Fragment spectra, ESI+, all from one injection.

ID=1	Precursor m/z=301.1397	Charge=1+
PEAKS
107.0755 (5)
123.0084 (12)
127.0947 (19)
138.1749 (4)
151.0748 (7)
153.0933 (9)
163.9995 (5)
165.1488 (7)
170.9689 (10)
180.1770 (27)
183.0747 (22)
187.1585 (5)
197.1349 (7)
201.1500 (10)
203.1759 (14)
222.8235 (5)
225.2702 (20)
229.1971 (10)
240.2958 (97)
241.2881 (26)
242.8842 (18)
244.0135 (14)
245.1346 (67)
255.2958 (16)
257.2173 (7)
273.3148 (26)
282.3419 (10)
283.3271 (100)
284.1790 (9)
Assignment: Ion formula C16H22NaO4+; adduct and structure open. Another ion of the same compound would help confirm this. Observed at 1502 s.

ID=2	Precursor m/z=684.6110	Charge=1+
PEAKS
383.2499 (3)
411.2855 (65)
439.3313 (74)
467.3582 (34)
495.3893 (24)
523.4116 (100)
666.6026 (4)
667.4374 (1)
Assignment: Tentative composition C41H82NO6+. A better scan would help confirm this. Some main peaks are unassigned, so the spectrum may be mixed. Observed at 1511 s.

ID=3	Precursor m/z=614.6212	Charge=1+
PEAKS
264.2684 (100) = C18H34N+
368.3886 (2)
392.3886 (1)
614.6233 (17) = C42H80NO+ (precursor)
Assignment: Tentatively the lipid Cer 42:1;O2 (C42H83NO3, [M+H-2H2O]+). Estimated probability 0.59. Observed at 1517 s.

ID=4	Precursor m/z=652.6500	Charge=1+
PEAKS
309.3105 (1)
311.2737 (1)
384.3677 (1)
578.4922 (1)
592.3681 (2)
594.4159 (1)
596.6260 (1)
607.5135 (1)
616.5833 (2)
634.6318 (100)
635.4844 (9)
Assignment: Tentative composition C42H84NO3+. The selected precursor is its M+2 isotope peak. Observed at 1518 s.

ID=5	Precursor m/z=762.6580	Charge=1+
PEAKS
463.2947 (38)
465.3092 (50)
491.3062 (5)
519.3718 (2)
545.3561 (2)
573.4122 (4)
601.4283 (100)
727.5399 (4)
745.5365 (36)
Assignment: Ion formula C47H88NO6+; adduct and structure open. A better scan would help confirm this. Some main peaks are unassigned, so the spectrum may be mixed. Observed at 1520 s.

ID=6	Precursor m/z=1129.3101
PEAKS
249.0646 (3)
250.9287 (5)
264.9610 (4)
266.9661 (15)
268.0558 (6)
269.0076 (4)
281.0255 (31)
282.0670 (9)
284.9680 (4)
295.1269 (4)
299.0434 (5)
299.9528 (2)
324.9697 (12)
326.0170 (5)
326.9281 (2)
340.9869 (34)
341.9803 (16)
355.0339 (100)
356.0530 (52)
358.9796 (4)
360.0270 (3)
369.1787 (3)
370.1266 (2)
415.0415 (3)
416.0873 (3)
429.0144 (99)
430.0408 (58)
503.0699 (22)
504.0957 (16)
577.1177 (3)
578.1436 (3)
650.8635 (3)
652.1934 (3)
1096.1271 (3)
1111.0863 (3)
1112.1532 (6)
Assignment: Likely siloxane background ion. A better scan would help confirm this. Estimated probability 0.93. Observed at 1522 s.

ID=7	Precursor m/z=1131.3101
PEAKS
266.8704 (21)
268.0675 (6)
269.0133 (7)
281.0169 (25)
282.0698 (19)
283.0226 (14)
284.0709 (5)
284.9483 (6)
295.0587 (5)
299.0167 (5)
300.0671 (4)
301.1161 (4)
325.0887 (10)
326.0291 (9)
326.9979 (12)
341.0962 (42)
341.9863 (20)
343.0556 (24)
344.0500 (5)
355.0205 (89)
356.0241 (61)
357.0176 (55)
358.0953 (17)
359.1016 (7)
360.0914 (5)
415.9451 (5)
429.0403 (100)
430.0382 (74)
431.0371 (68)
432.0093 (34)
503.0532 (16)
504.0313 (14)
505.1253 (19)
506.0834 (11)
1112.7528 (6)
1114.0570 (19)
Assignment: Likely siloxane background ion. A better scan would help confirm this. Estimated probability 0.93. Observed at 1523 s.

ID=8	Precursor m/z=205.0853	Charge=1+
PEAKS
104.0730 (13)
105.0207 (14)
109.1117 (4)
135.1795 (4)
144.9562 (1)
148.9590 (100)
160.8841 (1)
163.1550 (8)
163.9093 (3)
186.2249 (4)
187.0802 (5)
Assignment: Ion formula C12H13O3+; adduct and structure open. May be an in-source fragment. Some main peaks are unassigned, so the spectrum may be mixed. Observed at 1527 s.

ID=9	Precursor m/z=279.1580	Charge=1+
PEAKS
92.0456 (2)
136.9290 (1)
149.0231 (100) = C8H5O3+
185.1145 (1)
257.2310 (1)
279.1561 (3) = C16H23O4+ (precursor)
Assignment: Ion C16H23O4+, likely [M+H]+ of C16H22O4; structure open. Estimated probability 0.78. Observed at 1529 s.
Ranked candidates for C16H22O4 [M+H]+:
- Dibutyl phthalate, CCCCOC(=O)c1ccccc1C(=O)OCCCC, p=27%
- Octyl hydrogen phthalate, CCCCCCCCOC(=O)c1ccccc1C(=O)O, p=6%
- Diisobutyl phthalate, CC(C)COC(=O)c1ccccc1C(=O)OCC(C)C, p=6%
- none of these, p=61%

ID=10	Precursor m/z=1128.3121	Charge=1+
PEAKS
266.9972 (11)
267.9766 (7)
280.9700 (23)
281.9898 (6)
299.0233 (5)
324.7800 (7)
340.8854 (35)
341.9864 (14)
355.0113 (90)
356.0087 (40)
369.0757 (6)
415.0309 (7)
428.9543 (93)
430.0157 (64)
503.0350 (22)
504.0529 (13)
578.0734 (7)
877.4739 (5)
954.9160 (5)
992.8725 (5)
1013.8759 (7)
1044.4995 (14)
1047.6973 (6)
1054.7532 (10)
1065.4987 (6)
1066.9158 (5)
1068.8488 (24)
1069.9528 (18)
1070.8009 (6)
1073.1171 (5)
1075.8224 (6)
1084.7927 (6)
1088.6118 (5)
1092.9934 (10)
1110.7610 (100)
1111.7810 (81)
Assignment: Likely siloxane background ion. A better scan would help confirm this. Estimated probability 0.93. Observed at 1534 s.

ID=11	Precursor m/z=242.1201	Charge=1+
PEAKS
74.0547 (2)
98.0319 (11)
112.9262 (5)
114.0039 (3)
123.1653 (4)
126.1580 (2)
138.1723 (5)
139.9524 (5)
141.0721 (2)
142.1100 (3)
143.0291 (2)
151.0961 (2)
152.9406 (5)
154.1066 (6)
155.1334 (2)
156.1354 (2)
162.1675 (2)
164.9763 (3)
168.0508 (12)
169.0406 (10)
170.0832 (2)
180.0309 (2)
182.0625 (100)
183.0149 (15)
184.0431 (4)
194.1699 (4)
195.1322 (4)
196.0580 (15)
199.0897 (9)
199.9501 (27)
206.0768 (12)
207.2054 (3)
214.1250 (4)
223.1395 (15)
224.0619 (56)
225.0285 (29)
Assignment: Tentative composition C12H20NO2S+. Some main peaks are unassigned, so the spectrum may be mixed. Observed at 1539 s.

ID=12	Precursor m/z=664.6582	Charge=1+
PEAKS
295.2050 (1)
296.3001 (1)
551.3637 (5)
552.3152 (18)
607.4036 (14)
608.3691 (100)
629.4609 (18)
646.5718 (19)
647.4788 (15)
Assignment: Ion formula C43H86NO3+; adduct and structure open. A better scan would help confirm this. Some main peaks are unassigned, so the spectrum may be mixed. Observed at 1541 s.

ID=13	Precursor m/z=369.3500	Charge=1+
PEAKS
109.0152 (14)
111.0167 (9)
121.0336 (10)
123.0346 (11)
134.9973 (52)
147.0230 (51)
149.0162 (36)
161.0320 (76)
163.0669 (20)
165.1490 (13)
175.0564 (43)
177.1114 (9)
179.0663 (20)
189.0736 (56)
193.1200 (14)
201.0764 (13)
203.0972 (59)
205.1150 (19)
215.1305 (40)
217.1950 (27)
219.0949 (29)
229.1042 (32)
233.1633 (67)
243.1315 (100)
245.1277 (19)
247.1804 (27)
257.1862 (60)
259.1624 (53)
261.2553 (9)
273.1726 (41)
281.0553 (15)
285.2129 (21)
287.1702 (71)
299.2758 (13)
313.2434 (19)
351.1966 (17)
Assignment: Ion formula C27H45+; adduct and structure open. A better scan would help confirm this. Some main peaks are unassigned, so the spectrum may be mixed. Observed at 1542 s.

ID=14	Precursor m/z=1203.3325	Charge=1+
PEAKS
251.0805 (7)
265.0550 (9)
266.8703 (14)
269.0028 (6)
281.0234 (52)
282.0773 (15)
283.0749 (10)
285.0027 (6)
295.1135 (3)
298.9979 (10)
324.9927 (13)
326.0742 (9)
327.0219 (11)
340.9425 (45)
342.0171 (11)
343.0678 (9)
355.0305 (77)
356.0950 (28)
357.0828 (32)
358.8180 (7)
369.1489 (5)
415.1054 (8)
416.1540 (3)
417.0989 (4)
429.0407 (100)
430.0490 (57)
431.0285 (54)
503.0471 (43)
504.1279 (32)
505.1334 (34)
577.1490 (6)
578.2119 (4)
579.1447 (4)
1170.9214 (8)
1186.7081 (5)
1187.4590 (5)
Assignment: Likely siloxane background ion. A better scan would help confirm this. Estimated probability 0.93. Observed at 1544 s.

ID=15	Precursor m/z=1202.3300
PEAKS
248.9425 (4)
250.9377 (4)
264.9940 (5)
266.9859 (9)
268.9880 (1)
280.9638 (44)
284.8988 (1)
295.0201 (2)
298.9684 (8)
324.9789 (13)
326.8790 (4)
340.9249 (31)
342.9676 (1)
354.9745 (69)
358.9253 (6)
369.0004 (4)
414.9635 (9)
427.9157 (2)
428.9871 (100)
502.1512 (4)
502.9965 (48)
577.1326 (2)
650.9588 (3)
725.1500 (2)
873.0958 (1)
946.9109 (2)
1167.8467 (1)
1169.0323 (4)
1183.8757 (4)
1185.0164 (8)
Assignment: Likely siloxane background ion. A better scan would help confirm this. Estimated probability 0.93. Observed at 1544 s.

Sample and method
Sample origin: Homo sapiens
Acquired on: LTQ Velos ETD
Preparation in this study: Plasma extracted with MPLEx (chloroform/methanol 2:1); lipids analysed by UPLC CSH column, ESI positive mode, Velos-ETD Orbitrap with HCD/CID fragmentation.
Material: blood plasma
Method: LC-MS/MS lipidomics, positive mode
Clinical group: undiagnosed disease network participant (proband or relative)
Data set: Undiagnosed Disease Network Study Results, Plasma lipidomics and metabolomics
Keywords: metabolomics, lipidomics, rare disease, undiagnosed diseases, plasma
